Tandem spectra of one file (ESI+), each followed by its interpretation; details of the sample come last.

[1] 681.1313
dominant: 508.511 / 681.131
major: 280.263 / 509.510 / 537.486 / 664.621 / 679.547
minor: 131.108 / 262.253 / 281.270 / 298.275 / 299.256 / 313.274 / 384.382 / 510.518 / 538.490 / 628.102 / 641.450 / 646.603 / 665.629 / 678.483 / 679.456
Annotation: Low-mass fragments fit 131.108 C7H15O2+. Eluted at 10.2 min.

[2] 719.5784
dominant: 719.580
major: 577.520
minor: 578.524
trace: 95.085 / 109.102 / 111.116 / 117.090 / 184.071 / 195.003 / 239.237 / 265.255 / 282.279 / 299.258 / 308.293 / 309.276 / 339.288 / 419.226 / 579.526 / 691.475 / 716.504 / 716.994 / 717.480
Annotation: Tentative formulas, best first: C39H79N2O9+ (score 0.18, explains 67%). Low-mass fragments fit 95.085 C7H11+. Eluted at 10.5 min.

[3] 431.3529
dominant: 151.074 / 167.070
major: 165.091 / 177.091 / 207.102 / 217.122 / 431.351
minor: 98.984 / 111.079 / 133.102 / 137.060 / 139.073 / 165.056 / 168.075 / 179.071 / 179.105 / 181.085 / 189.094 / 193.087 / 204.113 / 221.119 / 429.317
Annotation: Best ion formula, uncertain: C28H47O3+. Eluted at 10.7 min.
Peak assignments: 431.351 C28H47O3+ (precursor) | 217.122 C14H17O2+ | 207.102 C12H15O3+ | 193.087 C11H13O3+ | 181.085 C10H13O3+ | 179.071 C10H11O3+ | 177.091 C11H13O2+ | 167.070 C9H11O3+ | 165.091 C10H13O2+ | 137.060 C8H9O2+ | 133.102 C10H13+
Candidates for C28H46O3 [M+H]+, with the chance of each: 11% CC1=C(C)C2=C(CCC(C)(CCCC(C)CCCC(C)CCCC(C)C)O2)C(=O)C1=O | 6% CC(=CCC1=C(O)C(C)=C(C)C(=O)C1=O)CCCC(C)CCCC(C)CCCC(C)C | 5% Cc1c(O)cc2c(c1C)OC(C)(CCCC(C)CCCC(C)CCCC(C)C)CC2=O | 3% Cc1c(O)cc2c(c1C=O)OC(C)(CCCC(C)CCCC(C)CCCC(C)C)CC2 | 75% none of these

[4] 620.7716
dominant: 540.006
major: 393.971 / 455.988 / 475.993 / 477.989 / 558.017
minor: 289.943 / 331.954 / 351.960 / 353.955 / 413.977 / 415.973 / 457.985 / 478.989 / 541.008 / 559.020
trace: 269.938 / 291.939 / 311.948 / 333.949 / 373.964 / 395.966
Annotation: Likely inorganic or metal-containing ion. Eluted at 10.7 min.

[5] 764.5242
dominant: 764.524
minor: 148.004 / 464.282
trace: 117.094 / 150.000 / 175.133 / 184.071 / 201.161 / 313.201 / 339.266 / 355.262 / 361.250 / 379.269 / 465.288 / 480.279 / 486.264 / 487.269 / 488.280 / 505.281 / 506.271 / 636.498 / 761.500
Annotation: Best ion formula, uncertain: C43H75NO8P+. Eluted at 10.9 min.

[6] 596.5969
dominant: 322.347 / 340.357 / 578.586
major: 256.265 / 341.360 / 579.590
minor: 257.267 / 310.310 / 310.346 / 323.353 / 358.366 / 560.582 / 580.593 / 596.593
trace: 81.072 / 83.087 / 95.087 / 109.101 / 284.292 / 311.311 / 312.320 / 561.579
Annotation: A weak lead: Cer 38:0;O2, C38H77NO3, [M+H]+. Eluted at 10.9 min.
Peak assignments: 596.593 C38H78NO3+ (precursor) | 578.586 C38H76NO2+ | 358.366 C22H48NO2+ | 340.357 C22H46NO+ | 322.347 C22H44N+ | 310.346 C21H44N+ | 310.310 C20H40NO+ | 256.265 C16H34NO+

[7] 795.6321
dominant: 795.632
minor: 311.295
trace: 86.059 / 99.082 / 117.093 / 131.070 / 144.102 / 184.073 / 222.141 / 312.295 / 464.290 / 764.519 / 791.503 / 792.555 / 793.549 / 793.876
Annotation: Low-mass fragments fit 99.082 C6H11O+, 86.059 C4H8NO+. Eluted at 10.9 min.

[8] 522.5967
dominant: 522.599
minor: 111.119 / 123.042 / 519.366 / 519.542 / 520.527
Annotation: Best ion formula, uncertain: C36H76N+. Eluted at 11.2 min.

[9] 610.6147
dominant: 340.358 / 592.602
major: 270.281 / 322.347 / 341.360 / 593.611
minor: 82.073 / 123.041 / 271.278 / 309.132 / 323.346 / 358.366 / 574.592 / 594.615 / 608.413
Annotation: A weak lead: Cer 39:0;O2, C39H79NO3, [M+H]+. Eluted at 11.7 min.
Peak assignments: 592.602 C39H78NO2+ | 574.592 C39H76NO+ | 358.366 C22H48NO2+ | 340.358 C22H46NO+ | 322.347 C22H44N+ | 270.281 C17H36NO+

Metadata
Organism: Homo sapiens
MS platform: maXis
Study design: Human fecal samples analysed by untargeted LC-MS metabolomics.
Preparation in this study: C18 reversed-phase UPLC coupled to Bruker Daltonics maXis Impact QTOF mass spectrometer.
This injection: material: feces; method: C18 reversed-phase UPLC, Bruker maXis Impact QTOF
Data set: ONR - Human- QTOF
MassIVE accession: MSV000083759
